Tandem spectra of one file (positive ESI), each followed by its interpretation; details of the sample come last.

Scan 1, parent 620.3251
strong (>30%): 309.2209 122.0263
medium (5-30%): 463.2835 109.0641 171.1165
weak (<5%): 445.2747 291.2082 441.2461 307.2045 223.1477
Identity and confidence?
Best ion formula, uncertain: C33H50NO8S+. (p = 0.81). tR 706 s.
Peaks: 109.0641 C7H9O+; 122.0263 C3H8NO2S+; 171.1165 C13H15+; 309.2209 C22H29O+; 445.2747 C27H41O3S+; 463.2835 C30H39O4+

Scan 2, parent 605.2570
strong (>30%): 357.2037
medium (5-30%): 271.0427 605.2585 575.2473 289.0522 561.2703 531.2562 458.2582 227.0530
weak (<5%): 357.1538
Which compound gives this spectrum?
Ion C29H42NaO12+, likely [M+Na]+ of C29H42O12; structure open. tR 706 s.

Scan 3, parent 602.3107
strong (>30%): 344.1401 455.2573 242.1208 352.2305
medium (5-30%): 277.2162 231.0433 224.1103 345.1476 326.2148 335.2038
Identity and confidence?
Unassigned. tR 707 s.

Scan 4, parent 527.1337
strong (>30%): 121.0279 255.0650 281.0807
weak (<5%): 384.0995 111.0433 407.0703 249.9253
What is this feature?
Best ion formula, uncertain: C30H23O9+. (p = 0.74). tR 709 s.
Peaks: 121.0279 C7H5O2+; 255.0650 C15H11O4+; 281.0807 C17H13O4+

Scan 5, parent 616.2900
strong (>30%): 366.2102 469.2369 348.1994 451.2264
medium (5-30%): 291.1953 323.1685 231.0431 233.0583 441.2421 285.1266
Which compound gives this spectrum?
Best ion formula, uncertain: C28H46N3O10S+. (p = 0.74). tR 712 s.
Peaks: 291.1953 C18H27O3+; 323.1685 C14H27O8+; 366.2102 C16H32NO8+; 441.2421 C18H37N2O10+; 451.2264 C19H35N2O10+; 469.2369 C26H35N3O3S+•

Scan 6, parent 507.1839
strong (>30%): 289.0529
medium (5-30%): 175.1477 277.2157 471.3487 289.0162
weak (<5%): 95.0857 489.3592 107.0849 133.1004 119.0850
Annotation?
Best ion formula, uncertain: C23H32NaO11+. A better scan would help confirm this. (p = 0.73). tR 714 s.
Peaks: 95.0857 C7H11+; 175.1477 C13H19+; 277.2157 C18H29O2+; 289.0162 C8H10NaO10+; 289.0529 C9H14NaO9+

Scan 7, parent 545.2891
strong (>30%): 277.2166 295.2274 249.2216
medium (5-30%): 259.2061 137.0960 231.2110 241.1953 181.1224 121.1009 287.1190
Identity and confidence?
Best ion formula, uncertain: C26H45N2O8S+. tR 715 s.

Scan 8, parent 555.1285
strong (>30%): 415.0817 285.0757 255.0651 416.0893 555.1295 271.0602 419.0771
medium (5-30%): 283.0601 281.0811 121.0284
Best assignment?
Best ion formula, uncertain: C31H23O10+. (p = 0.65). tR 715 s.
Peaks: 121.0284 C7H5O2+; 255.0651 C15H11O4+; 271.0602 C15H11O5+; 283.0601 C16H11O5+; 285.0757 C16H13O5+; 555.1295 C31H23O10+ (precursor)

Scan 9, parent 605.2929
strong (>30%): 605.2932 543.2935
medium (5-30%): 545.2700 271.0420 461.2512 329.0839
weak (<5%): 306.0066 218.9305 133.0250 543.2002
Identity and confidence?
Ion C30H46NaO11+, likely [M+Na]+ of C30H46O11; structure open. tR 716 s.

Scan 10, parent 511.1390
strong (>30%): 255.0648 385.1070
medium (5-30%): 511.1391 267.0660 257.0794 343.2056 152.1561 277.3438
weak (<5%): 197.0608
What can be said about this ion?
Best ion formula, uncertain: C30H23O8+. (p = 0.64). tR 724 s.
Peaks: 255.0648 C15H11O4+; 257.0794 C15H13O4+; 511.1391 C30H23O8+ (precursor)

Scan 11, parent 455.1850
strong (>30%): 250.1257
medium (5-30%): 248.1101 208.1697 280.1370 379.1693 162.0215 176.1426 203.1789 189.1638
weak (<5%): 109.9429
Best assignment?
Best ion formula, uncertain: C21H31N2O7S+. (p = 0.66). tR 725 s.
Ranked candidates for C21H30N2O7S [M+H]+: CCc1cccc(C)c1N(C(=O)CSCC(NC(=O)CC(=O)O)C(=O)O)C(C)COC (0.48); none of these (0.52)
Peaks: 162.0215 C5H8NO3S+; 176.1426 C12H18N+; 189.1638 C14H21+; 203.1789 C15H23+; 208.1697 C13H22NO+; 248.1101 C14H18NOS+; 250.1257 C14H20NOS+

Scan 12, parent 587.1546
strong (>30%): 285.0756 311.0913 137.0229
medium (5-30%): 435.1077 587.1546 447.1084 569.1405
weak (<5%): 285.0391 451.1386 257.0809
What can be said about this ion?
Best ion formula, uncertain: C32H27O11+. (p = 0.83). tR 726 s.
Peaks: 137.0229 C7H5O3+; 285.0756 C16H13O5+; 311.0913 C18H15O5+; 587.1546 C32H27O11+ (precursor)

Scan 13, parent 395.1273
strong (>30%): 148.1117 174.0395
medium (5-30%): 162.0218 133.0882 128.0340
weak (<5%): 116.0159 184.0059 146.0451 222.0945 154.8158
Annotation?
Candidate ion formulas, none certain: C18H23N2O6S+, score 0.81. If right, neutral C18H22N2O6S, [M+H]+. Under C18H23N2O6S+: assigned ions: 184.0059 C7H6NO3S+, 174.0395 C6H8NO5+, 162.0218 C5H8NO3S+, 148.1117 C10H14N+, 146.0451 C5H8NO4+, 128.0340 C5H6NO3+, 116.0159 C4H6NOS+. tR 727 s.

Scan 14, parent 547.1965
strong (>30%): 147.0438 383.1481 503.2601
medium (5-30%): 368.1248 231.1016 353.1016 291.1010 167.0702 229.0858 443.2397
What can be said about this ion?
Best ion formula, uncertain: C31H31O9+. (p = 0.74). tR 729 s.
Peaks: 147.0438 C9H7O2+; 167.0702 C9H11O3+; 229.0858 C14H13O3+; 231.1016 C14H15O3+; 291.1010 C19H15O3+; 353.1016 C20H17O6+; 368.1248 C21H20O6+•; 383.1481 C22H23O6+

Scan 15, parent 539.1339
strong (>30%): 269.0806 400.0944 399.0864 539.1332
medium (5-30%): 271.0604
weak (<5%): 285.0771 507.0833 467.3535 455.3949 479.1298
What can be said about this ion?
Best ion formula, uncertain: C31H23O9+. Another ion of the same compound would help confirm this. tR 731 s.

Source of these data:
Instrument: Orbitrap Fusion
Run details: run type: pooled QC; method: HSS T3 reversed-phase LC, positive ESI, Orbitrap Fusion
Project: Sorghum Root Metabolomics
Keywords: Sorghum, root, plant
